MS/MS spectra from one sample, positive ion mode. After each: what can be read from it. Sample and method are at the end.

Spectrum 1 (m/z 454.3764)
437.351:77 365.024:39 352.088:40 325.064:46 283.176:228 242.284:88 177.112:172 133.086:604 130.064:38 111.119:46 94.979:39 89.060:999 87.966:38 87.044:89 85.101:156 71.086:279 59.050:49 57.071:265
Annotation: [M+NH4]+ of C23H48O7; a weak lead is CCCCCCCCCCCOCCOCCOCCOCCOCCOCCO or something close to it. (p = 0.66). Observed at 322 s.
Peak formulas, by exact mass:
57.071 C4H9+
59.050 C3H7O+
71.086 C5H11+
85.101 C6H13+
87.044 C4H7O2+
89.060 C4H9O2+
133.086 C6H13O3+
177.112 C8H17O4+
242.284 C16H36N+
283.176 C12H27O7+ (C11H25N lost)
Ranked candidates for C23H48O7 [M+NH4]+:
CCCCCCCCCCCOCCOCCOCCOCCOCCOCCO: 66%
other: 34%

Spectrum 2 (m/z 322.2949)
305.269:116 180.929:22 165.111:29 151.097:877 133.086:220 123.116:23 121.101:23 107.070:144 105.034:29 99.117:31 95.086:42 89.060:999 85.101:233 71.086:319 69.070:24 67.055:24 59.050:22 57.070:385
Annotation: [M+NH4]+ of C17H36O4; probably 2-[2-(2-undecoxyethoxy)ethoxy]ethanol, CCCCCCCCCCCOCCOCCOCCO or a near isomer. Likely class: Organooxygen compounds. (p = 0.72). Observed at 322 s.
Peak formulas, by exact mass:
57.070 C4H9+
71.086 C5H11+
85.101 C6H13+
95.086 C7H11+
107.070 C4H11O3+
151.097 C6H15O4+ (C11H25N lost)
305.269 C17H37O4+ (NH3 lost)
Ranked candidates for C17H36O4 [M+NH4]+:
2-[2-(2-undecoxyethoxy)ethoxy]ethanol, CCCCCCCCCCCOCCOCCOCCO: 72%
other: 28%

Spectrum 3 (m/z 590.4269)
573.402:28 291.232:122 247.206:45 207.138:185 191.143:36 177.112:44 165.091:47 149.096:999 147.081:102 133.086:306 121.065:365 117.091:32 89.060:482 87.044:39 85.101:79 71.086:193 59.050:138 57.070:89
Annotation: Ion formula probably C31H60NO9+. (p = 0.71). Observed at 323 s.
Peak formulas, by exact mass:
57.070 C4H9+
59.050 C3H7O+
71.086 C5H11+
85.101 C6H13+
121.065 C8H9O+
147.081 C10H11O+
149.096 C10H13O+
165.091 C10H13O2+
207.138 C13H19O2+
247.206 C17H27O+
291.232 C19H31O2+
Ranked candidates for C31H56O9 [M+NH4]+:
CCCCCCCCCc1ccc(OCCOCCOCCOCCOCCOCCOCCOCCO)cc1: 27%
CCCCCCCCCc1ccccc1OCCOCCOCCOCCOCCOCCOCCOCCO: 5%
CCCCCCC(C)(C)c1ccc(OCCOCCOCCOCCOCCOCCOCCOCCO)cc1: 4%
other: 64%

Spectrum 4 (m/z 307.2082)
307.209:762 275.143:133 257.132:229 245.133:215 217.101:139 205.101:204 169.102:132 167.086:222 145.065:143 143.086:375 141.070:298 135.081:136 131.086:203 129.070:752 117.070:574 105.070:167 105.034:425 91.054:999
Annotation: Fragments with one fitting formula: 135.081 C9H11O+, 131.086 C10H11+, 117.070 C9H9+, 105.070 C8H9+, 91.054 C7H7+. Often a marker: 91.054 (benzyl or tropylium); isomers are possible. Observed at 324 s.

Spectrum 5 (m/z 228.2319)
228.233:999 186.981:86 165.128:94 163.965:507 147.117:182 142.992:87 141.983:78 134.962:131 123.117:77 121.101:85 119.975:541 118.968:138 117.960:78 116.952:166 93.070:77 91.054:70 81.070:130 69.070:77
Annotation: Ion formula probably C14H30NO+. This scan alone may not settle the call. Much of the strong signal is not assigned to this ion. Observed at 324 s.

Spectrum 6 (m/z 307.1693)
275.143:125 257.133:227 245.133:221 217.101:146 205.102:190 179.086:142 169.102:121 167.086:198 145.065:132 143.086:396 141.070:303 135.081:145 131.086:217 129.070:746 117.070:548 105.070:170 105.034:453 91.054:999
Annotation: Ion C21H23O2+, likely [M+H]+ of C21H22O2; structure open. (p = 0.75). Observed at 325 s.
Peak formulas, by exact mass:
91.054 C7H7+
105.034 C7H5O+
105.070 C8H9+
117.070 C9H9+ (C12H14O2 lost)
129.070 C10H9+ (C11H14O2 lost)
131.086 C10H11+ (C11H12O2 lost)
135.081 C9H11O+ (C12H12O lost)
141.070 C11H9+ (C10H14O2 lost)
143.086 C11H11+ (C10H12O2 lost)
145.065 C10H9O+ (C11H14O lost)
167.086 C13H11+ (C8H12O2 lost)
169.102 C13H13+ (C8H10O2 lost)
179.086 C14H11+ (C7H12O2 lost)
205.102 C16H13+ (C5H10O2 lost)
217.101 C17H13+ (C4H10O2 lost)
245.133 C19H17+ (C2H6O2 lost)
257.133 C20H17+ (CH6O2 lost)
275.143 C20H19O+ (CH4O lost)

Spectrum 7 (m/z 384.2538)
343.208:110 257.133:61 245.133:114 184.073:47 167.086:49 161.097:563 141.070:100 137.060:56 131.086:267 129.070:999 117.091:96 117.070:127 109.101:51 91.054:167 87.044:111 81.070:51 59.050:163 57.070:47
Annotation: Ion C24H34NO3+, likely [M+NH4]+ of C24H30O3; structure open. (p = 0.86). Observed at 325 s.
Peak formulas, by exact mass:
57.070 C4H9+
59.050 C3H7O+
81.070 C6H9+
87.044 C4H7O2+
91.054 C7H7+
109.101 C8H13+
117.070 C9H9+
117.091 C6H13O2+
129.070 C10H9+
131.086 C10H11+
137.060 C8H9O2+
141.070 C11H9+
161.097 C11H13O+
167.086 C13H11+

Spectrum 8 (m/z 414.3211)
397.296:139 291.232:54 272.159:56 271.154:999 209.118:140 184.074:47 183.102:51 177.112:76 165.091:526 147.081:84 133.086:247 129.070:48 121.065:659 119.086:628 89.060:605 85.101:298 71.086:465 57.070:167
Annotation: [M+NH4]+ of C23H40O5; a weak lead is nonoxynol 4, CCCCCCCCCc1ccc(OCCOCCOCCOCCO)cc1 or something close to it. (p = 0.51). Observed at 325 s.
Peak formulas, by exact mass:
57.070 C4H9+
71.086 C5H11+
85.101 C6H13+
119.086 C9H11+
121.065 C8H9O+
129.070 C10H9+
147.081 C10H11O+
165.091 C10H13O2+
183.102 C10H15O3+
209.118 C12H17O3+
271.154 C14H23O5+ (C9H21N lost)
397.296 C23H41O5+ (NH3 lost)
Ranked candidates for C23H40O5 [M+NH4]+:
CCCCCCC(C)(C)c1ccc(OCCOCCOCCOCCO)cc1: 30%
nonoxynol 4, CCCCCCCCCc1ccc(OCCOCCOCCOCCO)cc1: 19%
other: 51%

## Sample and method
Mass spectrometer: Q Exactive
Study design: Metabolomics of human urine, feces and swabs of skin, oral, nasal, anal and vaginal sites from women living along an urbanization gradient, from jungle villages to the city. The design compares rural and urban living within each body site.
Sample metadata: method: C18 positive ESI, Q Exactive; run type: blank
Project: Amerindians UrbanizationGradient
